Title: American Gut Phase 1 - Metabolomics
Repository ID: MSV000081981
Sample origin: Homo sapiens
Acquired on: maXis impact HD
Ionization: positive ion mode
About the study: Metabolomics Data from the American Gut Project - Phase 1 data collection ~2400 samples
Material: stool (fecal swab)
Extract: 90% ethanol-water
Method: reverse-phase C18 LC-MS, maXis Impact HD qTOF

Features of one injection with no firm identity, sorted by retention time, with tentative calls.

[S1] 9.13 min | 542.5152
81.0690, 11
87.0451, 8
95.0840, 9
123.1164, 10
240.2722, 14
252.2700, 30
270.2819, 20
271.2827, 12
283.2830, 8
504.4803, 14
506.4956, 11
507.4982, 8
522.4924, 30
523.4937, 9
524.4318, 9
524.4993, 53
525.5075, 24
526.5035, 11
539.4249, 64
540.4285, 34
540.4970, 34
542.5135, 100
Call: Ion formula C33H68NO4+; adduct and structure open.

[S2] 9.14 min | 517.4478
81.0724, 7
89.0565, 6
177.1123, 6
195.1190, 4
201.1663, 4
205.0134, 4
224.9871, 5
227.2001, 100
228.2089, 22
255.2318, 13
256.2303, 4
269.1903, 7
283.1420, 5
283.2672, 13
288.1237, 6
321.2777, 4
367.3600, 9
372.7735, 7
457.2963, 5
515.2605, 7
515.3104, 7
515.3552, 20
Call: Formula candidates: C30H61O6+ 0.36.

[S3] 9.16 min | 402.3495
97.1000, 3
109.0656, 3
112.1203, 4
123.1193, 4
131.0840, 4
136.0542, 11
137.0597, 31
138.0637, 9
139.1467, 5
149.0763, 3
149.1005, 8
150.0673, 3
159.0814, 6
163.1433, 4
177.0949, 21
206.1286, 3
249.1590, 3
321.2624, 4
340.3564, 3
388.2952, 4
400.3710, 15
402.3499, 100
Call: Low-mass fragments fit 163.1433 C7H19N2O2+, 97.1000 C7H13+.

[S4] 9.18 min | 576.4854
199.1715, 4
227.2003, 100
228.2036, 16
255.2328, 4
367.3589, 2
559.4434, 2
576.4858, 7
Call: [M+NH4]+ of C32H62O7; a weak lead is CCCCCCCCCCCC(=O)OCCOCCOCCOCCOC(=O)CCCCCCCCCCC or something close to it. Estimated probability 0.66.
Fragment ions: m/z 227.2003 C14H27O2+ | m/z 576.4858 C32H66NO7+ precursor
Ranked candidates for C32H62O7 [M+NH4]+: 0.66 CCCCCCCCCCCC(=O)OCCOCCOCCOCCOC(=O)CCCCCCCCCCC | 0.34 not listed

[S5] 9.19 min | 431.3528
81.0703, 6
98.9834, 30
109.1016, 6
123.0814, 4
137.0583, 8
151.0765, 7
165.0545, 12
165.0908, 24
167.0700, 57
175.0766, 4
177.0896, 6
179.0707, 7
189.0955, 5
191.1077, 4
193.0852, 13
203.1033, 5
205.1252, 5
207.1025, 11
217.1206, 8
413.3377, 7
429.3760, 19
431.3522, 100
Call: Best ion formula, uncertain: C28H47O3+. A better scan would help confirm this. Estimated probability 0.76.
Fragment ions: m/z 81.0703 C6H9+ | m/z 109.1016 C8H13+ | m/z 165.0545 C9H9O3+ | m/z 165.0908 C10H13O2+ | m/z 167.0700 C9H11O3+ | m/z 177.0896 C11H13O2+ | m/z 179.0707 C10H11O3+ | m/z 193.0852 C11H13O3+ | m/z 217.1206 C14H17O2+ | m/z 431.3522 C28H47O3+ precursor

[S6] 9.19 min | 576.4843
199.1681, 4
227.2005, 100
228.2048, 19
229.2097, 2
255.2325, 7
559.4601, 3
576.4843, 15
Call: [M+NH4]+ of C32H62O7; a weak lead is CCCCCCCCCCCC(=O)OCCOCCOCCOCCOC(=O)CCCCCCCCCCC or something close to it. Likely class: Glycerolipids. Estimated probability 0.66.
Fragment ions: m/z 199.1681 C12H23O2+ | m/z 227.2005 C14H27O2+ | m/z 255.2325 C16H31O2+ | m/z 576.4843 C32H66NO7+ precursor
Ranked candidates for C32H62O7 [M+NH4]+: 0.66 CCCCCCCCCCCC(=O)OCCOCCOCCOCCOC(=O)CCCCCCCCCCC | 0.34 not listed

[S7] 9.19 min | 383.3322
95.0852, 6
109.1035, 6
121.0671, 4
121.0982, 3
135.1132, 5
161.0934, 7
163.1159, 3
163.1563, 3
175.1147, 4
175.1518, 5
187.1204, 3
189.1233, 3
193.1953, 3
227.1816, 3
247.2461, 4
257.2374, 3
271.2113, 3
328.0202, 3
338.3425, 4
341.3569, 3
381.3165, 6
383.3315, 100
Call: Ion formula C27H43O+; adduct and structure open. A better scan would help confirm this.

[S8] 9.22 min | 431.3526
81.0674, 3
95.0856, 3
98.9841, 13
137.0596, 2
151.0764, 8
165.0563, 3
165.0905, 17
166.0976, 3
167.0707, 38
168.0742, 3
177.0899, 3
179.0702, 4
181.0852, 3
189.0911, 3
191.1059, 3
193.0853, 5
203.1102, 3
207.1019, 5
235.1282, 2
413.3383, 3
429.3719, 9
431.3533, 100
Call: Best ion formula, uncertain: C28H47O3+. A better scan would help confirm this. Estimated probability 0.90.
Fragment ions: m/z 95.0856 C7H11+ | m/z 137.0596 C8H9O2+ | m/z 165.0905 C10H13O2+ | m/z 167.0707 C9H11O3+ | m/z 177.0899 C11H13O2+ | m/z 179.0702 C10H11O3+ | m/z 181.0852 C10H13O3+ | m/z 189.0911 C12H13O2+ | m/z 191.1059 C12H15O2+ | m/z 193.0853 C11H13O3+ | m/z 207.1019 C12H15O3+ | m/z 413.3383 C28H45O2+ loss of H2O | m/z 431.3533 C28H47O3+ precursor

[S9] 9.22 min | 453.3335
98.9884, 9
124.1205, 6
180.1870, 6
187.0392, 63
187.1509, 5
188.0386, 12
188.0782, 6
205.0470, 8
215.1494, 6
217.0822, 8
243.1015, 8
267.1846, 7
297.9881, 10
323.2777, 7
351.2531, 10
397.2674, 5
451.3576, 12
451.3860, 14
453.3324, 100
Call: Best ion formula, uncertain: C30H45O3+. A better scan would help confirm this.

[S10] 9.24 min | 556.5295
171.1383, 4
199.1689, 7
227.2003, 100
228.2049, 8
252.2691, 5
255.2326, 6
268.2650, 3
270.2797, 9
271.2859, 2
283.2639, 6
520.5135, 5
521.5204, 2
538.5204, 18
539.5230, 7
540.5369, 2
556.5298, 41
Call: A weak lead: Cer 34:0;O3, C34H69NO4, [M+H]+. Estimated probability 0.65.
Fragment ions: m/z 171.1383 C10H19O2+ | m/z 199.1689 C12H23O2+ | m/z 227.2003 C14H27O2+ | m/z 252.2691 C17H34N+ | m/z 255.2326 C16H31O2+ | m/z 270.2797 C17H36NO+ | m/z 283.2639 C18H35O2+ | m/z 538.5204 C34H68NO3+ loss of H2O | m/z 556.5298 C34H70NO4+ precursor

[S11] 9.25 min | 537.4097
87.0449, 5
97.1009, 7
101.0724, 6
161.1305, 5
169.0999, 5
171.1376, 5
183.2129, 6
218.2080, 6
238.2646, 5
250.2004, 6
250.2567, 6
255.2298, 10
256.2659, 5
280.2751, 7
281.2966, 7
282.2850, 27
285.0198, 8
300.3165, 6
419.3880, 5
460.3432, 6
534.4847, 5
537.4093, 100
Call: Best ion formula, uncertain: C30H58NaO6+. Another ion of the same compound would help confirm this.

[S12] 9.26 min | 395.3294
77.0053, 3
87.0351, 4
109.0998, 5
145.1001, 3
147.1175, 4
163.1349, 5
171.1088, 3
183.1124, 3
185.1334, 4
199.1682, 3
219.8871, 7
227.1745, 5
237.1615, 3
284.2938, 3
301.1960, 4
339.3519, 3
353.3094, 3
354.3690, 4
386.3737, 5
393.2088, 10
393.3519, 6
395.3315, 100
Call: Low-mass fragments fit 147.1175 C11H15+, 145.1001 C11H13+.

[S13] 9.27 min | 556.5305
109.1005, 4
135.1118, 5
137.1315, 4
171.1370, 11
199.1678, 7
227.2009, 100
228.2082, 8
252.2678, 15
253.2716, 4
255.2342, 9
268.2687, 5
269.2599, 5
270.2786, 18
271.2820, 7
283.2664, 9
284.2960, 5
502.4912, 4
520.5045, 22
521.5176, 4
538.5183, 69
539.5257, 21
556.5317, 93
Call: A weak lead: Cer 34:0;O3, C34H69NO4, [M+H]+. Estimated probability 0.64.
Fragment ions: m/z 171.1370 C10H19O2+ | m/z 199.1678 C12H23O2+ | m/z 227.2009 C14H27O2+ | m/z 252.2678 C17H34N+ | m/z 270.2786 C17H36NO+ | m/z 284.2960 C18H38NO+ | m/z 520.5045 C34H66NO2+ loss of 2 H2O | m/z 538.5183 C34H68NO3+ loss of H2O | m/z 556.5317 C34H70NO4+ precursor

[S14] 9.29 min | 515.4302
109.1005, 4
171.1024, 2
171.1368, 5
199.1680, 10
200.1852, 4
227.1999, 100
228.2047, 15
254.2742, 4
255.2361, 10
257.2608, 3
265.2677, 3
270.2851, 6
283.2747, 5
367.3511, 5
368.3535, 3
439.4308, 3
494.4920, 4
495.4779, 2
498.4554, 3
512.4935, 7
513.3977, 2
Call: Ion C30H59O6+, likely [M+H]+ of C30H58O6; structure open. A better scan would help confirm this. Estimated probability 0.92.
Fragment ions: m/z 171.1368 C10H19O2+ | m/z 199.1680 C12H23O2+ | m/z 227.1999 C14H27O2+
Ranked candidates for C30H58O6 [M+H]+: 0.41 2-[2-(2-dodecanoyloxyethoxy)ethoxy]ethyl dodecanoate, CCCCCCCCCCCC(=O)OCCOCCOCCOC(=O)CCCCCCCCCCC | 0.59 not listed

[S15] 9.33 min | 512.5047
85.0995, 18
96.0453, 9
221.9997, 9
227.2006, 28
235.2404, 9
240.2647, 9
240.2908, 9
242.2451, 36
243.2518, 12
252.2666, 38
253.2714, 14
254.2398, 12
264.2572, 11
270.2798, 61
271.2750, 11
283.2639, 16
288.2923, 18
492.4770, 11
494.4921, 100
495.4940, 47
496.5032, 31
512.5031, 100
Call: Ion C32H66NO3+, likely [M+H]+ of C32H65NO3; structure open. Estimated probability 0.81.
Fragment ions: m/z 227.2006 C14H27O2+ | m/z 235.2404 C17H31+ | m/z 252.2666 C17H34N+ | m/z 270.2798 C17H36NO+ | m/z 283.2639 C18H35O2+ | m/z 494.4921 C32H64NO2+ loss of H2O | m/z 512.5031 C32H66NO3+ precursor

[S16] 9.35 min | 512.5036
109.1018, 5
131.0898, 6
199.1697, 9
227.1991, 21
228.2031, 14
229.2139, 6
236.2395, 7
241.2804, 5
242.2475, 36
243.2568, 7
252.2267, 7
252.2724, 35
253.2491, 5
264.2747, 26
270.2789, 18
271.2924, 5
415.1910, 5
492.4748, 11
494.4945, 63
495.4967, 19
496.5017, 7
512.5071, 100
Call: Losses from the precursor: H2O to 494.4945. Low-mass fragments fit 109.1018 C8H13+.

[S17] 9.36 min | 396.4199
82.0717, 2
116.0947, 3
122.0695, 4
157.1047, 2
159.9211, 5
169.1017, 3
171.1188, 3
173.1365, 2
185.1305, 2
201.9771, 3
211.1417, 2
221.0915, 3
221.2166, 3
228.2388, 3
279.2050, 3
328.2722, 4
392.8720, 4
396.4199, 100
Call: Best ion formula, uncertain: C26H54NO+. A better scan would help confirm this.

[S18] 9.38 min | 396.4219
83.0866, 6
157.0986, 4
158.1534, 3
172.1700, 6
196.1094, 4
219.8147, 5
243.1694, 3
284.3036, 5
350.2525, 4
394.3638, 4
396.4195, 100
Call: Best ion formula, uncertain: C26H54NO+. A better scan would help confirm this.

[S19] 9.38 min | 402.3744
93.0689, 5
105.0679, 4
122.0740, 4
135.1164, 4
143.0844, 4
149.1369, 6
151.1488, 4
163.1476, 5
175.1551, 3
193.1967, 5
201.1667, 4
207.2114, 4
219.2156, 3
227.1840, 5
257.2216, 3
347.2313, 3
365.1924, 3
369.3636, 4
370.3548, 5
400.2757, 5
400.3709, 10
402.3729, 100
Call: Best ion formula, uncertain: C27H48NO+. A better scan would help confirm this.

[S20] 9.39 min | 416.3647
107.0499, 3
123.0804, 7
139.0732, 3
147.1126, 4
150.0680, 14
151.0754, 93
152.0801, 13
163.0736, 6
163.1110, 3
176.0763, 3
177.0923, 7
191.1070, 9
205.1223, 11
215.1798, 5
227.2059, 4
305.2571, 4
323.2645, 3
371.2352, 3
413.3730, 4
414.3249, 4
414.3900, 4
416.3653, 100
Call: Formula candidates: C24H51NO2P+ 0.12.

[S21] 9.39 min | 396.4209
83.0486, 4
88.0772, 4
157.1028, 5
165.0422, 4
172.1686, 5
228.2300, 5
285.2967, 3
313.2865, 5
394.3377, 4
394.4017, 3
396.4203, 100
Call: Best ion formula, uncertain: C26H54NO+.

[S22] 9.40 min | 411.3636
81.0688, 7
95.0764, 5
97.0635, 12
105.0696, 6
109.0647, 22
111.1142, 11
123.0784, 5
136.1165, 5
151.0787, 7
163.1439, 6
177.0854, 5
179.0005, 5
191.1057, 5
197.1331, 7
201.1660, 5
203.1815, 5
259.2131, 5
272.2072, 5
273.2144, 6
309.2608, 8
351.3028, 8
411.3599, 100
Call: Best ion formula, uncertain: C29H47O+. A better scan would help confirm this.
